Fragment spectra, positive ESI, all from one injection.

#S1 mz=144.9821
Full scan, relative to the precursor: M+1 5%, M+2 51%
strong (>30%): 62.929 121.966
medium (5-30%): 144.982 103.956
Reads as inorganic or metal-containing ion. It comes off at 1.2 min. Collision energy 53.

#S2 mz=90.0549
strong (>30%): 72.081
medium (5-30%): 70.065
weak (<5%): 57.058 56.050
The ion is C3H8NO2+. Much of the strong signal is not assigned to this ion. The spectrum may be mixed. It comes off at 1.2 min. Collision energy 53.

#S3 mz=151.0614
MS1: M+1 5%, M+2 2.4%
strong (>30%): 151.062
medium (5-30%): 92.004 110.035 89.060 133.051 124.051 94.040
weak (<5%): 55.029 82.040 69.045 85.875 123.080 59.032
The ion is C6H7N4O+. It comes off at 1.2 min. Collision energy 53.
Fragment ions: m/z 151.062 C6H7N4O+ (precursor) | m/z 133.051 C6H5N4+ (H2O lost) | m/z 124.051 C5H6N3O+ (HCN lost) | m/z 110.035 C4H4N3O+ (C2H3N lost) | m/z 94.040 C4H4N3+ (C2H3NO lost) | m/z 82.040 C3H4N3+ (C3H3NO lost) | m/z 69.045 C3H5N2+ (C3H2N2O lost) | m/z 55.029 C2H3N2+ (C4H4N2O lost)

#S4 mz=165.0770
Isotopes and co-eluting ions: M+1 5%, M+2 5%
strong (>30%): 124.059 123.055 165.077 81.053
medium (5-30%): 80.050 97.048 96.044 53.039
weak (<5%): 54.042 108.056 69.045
The ion is C7H9N4O+. A better scan would help confirm this. Much of the strong signal is not assigned to this ion. It comes off at 1.3 min. Collision energy 53.

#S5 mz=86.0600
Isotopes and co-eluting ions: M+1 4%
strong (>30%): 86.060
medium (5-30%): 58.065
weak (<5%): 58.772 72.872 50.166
The ion is C4H8NO+. A better scan would help confirm this. It comes off at 1.3 min. Collision energy 53.
Fragment ions: m/z 86.060 C4H8NO+ (precursor) | m/z 58.065 C3H8N+ (CO lost)

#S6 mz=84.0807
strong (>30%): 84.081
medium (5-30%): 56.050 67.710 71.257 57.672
The ion is C5H10N+. A better scan would help confirm this. The spectrum may be mixed. It comes off at 1.3 min. Collision energy 53.

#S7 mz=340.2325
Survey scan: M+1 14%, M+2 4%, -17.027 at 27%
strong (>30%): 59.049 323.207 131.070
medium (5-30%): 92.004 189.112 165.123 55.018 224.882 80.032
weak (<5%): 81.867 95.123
C15H34NO7+; most likely C15H30O7 as [M+NH4]+. No structure assigned. Class: Organooxygen compounds. A better scan would help confirm this. It comes off at 1.3 min. Collision energy 53.
Chance of each structure for C15H30O7 [M+NH4]+: CC(O)COC(C)COC(C)COC(C)COC(C)C(=O)O (in silico): 15% | something else: 85%
Fragment ions: m/z 323.207 C15H31O7+ (NH3 lost) | m/z 131.070 C6H11O3+ | m/z 59.049 C3H7O+ | m/z 55.018 C3H3O+

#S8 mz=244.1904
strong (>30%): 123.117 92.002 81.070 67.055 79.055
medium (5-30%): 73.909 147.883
Tentative composition C13H26NO3+. The spectrum may be mixed. It comes off at 1.3 min. Collision energy 53.
Fragment ions: m/z 123.117 C9H15+ (C4H11NO3 lost) | m/z 81.070 C6H9+ (C7H17NO3 lost) | m/z 79.055 C6H7+ (C7H19NO3 lost) | m/z 67.055 C5H7+ (C8H19NO3 lost)

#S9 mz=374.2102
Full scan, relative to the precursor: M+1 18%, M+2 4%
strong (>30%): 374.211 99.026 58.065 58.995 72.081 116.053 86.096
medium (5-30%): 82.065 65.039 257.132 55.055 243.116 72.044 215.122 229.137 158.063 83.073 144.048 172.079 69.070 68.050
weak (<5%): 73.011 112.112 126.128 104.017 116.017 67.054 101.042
Formula candidates: C17H32N3O4S+, score 0.81. Top candidate: [M+H]+ of C17H31N3O4S. Assuming C17H32N3O4S+: fragments: 257.132 C12H21N2O2S+, 243.116 C11H19N2O2S+, 229.137 C11H21N2OS+, 215.122 C10H19N2OS+, 172.079 C8H14NOS+, 158.063 C7H12NOS+, 144.048 C6H10NOS+, 126.128 C8H16N+, 116.053 C5H10NS+, 112.112 C7H14N+, 99.026 C5H7S+, 86.096 C5H12N+, 82.065 C5H8N+, 73.011 C3H5S+, 72.081 C4H10N+, 72.044 C3H6NO+, 69.070 C5H9+, 68.050 C4H6N+, 65.039 C5H5+, 58.995 C2H3S+, 58.065 C3H8N+, 55.055 C4H7+. It comes off at 1.3 min. Collision energy 53.

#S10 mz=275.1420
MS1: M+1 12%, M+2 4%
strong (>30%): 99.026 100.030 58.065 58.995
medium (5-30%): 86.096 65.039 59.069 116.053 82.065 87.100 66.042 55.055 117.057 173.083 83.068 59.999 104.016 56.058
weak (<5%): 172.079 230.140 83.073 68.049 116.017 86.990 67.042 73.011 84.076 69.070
C12H23N2O3S+; most likely C12H22N2O3S as [M+H]+. No structure assigned. Class: Carboxylic acids and derivatives. It comes off at 1.3 min. Collision energy 53.
Chance of each structure for C12H22N2O3S [M+H]+: CCC(C)C(NC(=O)C1CSC(C)(C)N1)C(=O)O (in silico): 12% | CC(C)CC(NC(=O)C1CSC(C)(C)N1)C(=O)O (in silico): 6% | something else: 82%
Fragment ions: m/z 172.079 C8H14NOS+ (C4H9NO2 lost) | m/z 116.053 C5H10NS+ (C7H13NO3 lost) | m/z 104.016 C3H6NOS+ (C9H17NO2 lost) | m/z 99.026 C5H7S+ (C7H16N2O3 lost) | m/z 86.096 C5H12N+ (C7H11NO3S lost) | m/z 82.065 C5H8N+ (C7H15NO3S lost) | m/z 68.049 C4H6N+ | m/z 65.039 C5H5+ | m/z 58.995 C2H3S+ | m/z 58.065 C3H8N+ | m/z 55.055 C4H7+

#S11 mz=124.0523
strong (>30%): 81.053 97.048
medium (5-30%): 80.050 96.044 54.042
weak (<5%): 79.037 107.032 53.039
Low-mass fragments fit 96.044 C5H6NO+, 80.050 C5H6N+. The spectrum may be mixed. It comes off at 1.3 min. Collision energy 53.

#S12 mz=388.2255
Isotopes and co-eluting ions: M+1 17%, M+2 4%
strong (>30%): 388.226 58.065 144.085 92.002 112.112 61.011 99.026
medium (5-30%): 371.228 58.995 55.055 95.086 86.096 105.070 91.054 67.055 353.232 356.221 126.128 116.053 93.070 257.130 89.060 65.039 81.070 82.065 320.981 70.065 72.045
Low-mass fragments fit 126.128 C8H16N+, 112.112 C7H14N+, 105.070 C8H9+, 95.086 C7H11+, 93.070 C7H9+, 91.054 C7H7+, 89.060 C4H9O2+, 86.096 C5H12N+, 82.065 C5H8N+, 81.070 C6H9+, 72.045 C3H6NO+, 70.065 C4H8N+, 67.055 C5H7+, 65.039 C5H5+, 58.065 C3H8N+, 55.055 C4H7+. It comes off at 1.3 min. Collision energy 53.

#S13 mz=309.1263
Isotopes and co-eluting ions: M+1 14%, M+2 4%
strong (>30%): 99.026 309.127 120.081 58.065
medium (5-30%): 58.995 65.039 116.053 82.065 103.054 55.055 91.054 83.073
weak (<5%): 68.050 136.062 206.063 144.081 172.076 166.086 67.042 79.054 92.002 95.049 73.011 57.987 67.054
C15H21N2O3S+; most likely C15H20N2O3S as [M+H]+. No structure assigned. Class: Carboxylic acids and derivatives. It comes off at 1.4 min. Collision energy 53.
Chance of each structure for C15H20N2O3S [M+H]+: CC1(C)NC(C(=O)NC(Cc2ccccc2)C(=O)O)CS1 (in silico): 20% | something else: 80%
Fragment ions: m/z 309.127 C15H21N2O3S+ (precursor) | m/z 206.063 C11H12NOS+ (C4H9NO2 lost) | m/z 120.081 C8H10N+ (C7H11NO3S lost) | m/z 116.053 C5H10NS+ (C10H11NO3 lost) | m/z 103.054 C8H7+ | m/z 99.026 C5H7S+ | m/z 91.054 C7H7+ | m/z 82.065 C5H8N+ | m/z 68.050 C4H6N+ | m/z 65.039 C5H5+ | m/z 58.995 C2H3S+ | m/z 58.065 C3H8N+ | m/z 55.055 C4H7+

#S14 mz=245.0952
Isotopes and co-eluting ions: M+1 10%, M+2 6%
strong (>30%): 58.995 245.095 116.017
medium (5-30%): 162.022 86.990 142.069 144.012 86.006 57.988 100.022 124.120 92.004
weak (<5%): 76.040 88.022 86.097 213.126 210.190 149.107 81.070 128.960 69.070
Tentative composition C10H17N2O3S+. It comes off at 1.4 min. Collision energy 53.
Chance of each structure for C10H16N2O3S [M+H]+: CCC(C)C1=NC(C(=O)NCC(=O)O)CS1 (in silico): 11% | something else: 89%
Fragment ions: m/z 245.095 C10H17N2O3S+ (precursor) | m/z 162.022 C5H8NO3S+ (C5H9N lost) | m/z 144.012 C5H6NO2S+ (C5H11NO lost) | m/z 142.069 C7H12NS+ (C3H5NO3 lost) | m/z 116.017 C4H6NOS+ (C6H11NO2 lost) | m/z 100.022 C4H6NS+ (C6H11NO3 lost) | m/z 88.022 C3H6NS+ (C7H11NO3 lost) | m/z 86.990 C3H3OS+ (C7H14N2O2 lost) | m/z 86.097 C5H12N+ (C5H5NO3S lost) | m/z 86.006 C3H4NS+ (C7H13NO3 lost) | m/z 76.040 C2H6NO2+ (C8H11NOS lost) | m/z 58.995 C2H3S+ (C8H14N2O3 lost)

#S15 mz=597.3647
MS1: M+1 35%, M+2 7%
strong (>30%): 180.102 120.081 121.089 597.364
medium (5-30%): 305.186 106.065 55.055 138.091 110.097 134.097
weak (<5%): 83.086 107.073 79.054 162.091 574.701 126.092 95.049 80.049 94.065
Low-mass fragments fit 138.091 C8H12NO+, 134.097 C9H12N+, 120.081 C8H10N+, 110.097 C7H12N+, 106.065 C7H8N+, 55.055 C4H7+. Formula candidates: C33H49N4O6+, score 0.23. It comes off at 1.4 min. Collision energy 53.

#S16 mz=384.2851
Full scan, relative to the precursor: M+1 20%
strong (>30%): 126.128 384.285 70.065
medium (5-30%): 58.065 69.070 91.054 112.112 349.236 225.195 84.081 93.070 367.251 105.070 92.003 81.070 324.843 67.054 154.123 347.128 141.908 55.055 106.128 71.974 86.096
Low-mass fragments fit 154.123 C9H16NO+, 126.128 C8H16N+, 105.070 C8H9+, 93.070 C7H9+, 91.054 C7H7+, 86.096 C5H12N+, 84.081 C5H10N+, 81.070 C6H9+, 70.065 C4H8N+, 69.070 C5H9+, 67.054 C5H7+, 58.065 C3H8N+, 55.055 C4H7+. Formula candidates: C20H38N3O4+, score 0.20. It comes off at 1.4 min. Collision energy 53.

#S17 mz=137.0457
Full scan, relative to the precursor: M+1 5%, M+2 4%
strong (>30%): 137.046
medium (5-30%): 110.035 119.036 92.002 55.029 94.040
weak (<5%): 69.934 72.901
Likely Hypoxanthine, Oc1ncnc2nc[nH]c12 (C5H4N4O, [M+H]+). Class: Imidazopyrimidines. It comes off at 1.4 min. Collision energy 53.
Chance of each structure for C5H4N4O [M+H]+: Hypoxanthine, Oc1ncnc2nc[nH]c12: 75% | Allopurinol, Oc1ncnc2n[nH]cc12: 5% | something else: 20%
Fragment ions: m/z 137.046 C5H5N4O+ (precursor) | m/z 119.036 C5H3N4+ (H2O lost) | m/z 110.035 C4H4N3O+ (HCN lost) | m/z 94.040 C4H4N3+ (HNCO lost) | m/z 55.029 C2H3N2+ (C3H2N2O lost)

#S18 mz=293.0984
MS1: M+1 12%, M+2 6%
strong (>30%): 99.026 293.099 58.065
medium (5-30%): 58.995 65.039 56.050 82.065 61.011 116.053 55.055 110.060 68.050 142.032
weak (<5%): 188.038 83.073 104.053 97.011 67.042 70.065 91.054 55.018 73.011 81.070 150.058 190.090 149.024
Tentative composition C11H21N2O3S2+. It comes off at 1.4 min. Collision energy 53.
Chance of each structure for C11H20N2O3S2 [M+H]+: CSCCC(NC(=O)C1CSC(C)(C)N1)C(=O)O (in silico): 16% | something else: 84%
Fragment ions: m/z 293.099 C11H21N2O3S2+ (precursor) | m/z 142.032 C6H8NOS+ (C5H13NO2S lost) | m/z 116.053 C5H10NS+ (C6H11NO3S lost) | m/z 110.060 C6H8NO+ (C5H13NO2S2 lost) | m/z 99.026 C5H7S+ (C6H14N2O3S lost) | m/z 82.065 C5H8N+ | m/z 68.050 C4H6N+ | m/z 65.039 C5H5+ | m/z 61.011 C2H5S+ | m/z 58.995 C2H3S+ | m/z 58.065 C3H8N+ | m/z 56.050 C3H6N+ | m/z 55.055 C4H7+

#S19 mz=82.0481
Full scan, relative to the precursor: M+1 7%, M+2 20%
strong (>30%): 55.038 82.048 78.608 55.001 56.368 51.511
The ion is C4H5N2+. What was isolated is the M+1 isotope of that ion. It comes off at 1.4 min. Collision energy 53.

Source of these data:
Acquired on: Thermo Q Exactive Orbitrap
Run type: pooled QC
Sample: sample source: Quality Control; material: Duodenum; chromatography: HILIC; Merck SeQuant ZIC-HILIC (150 x 2.1 mm, 5 µm); treatment group: Quality Control
Data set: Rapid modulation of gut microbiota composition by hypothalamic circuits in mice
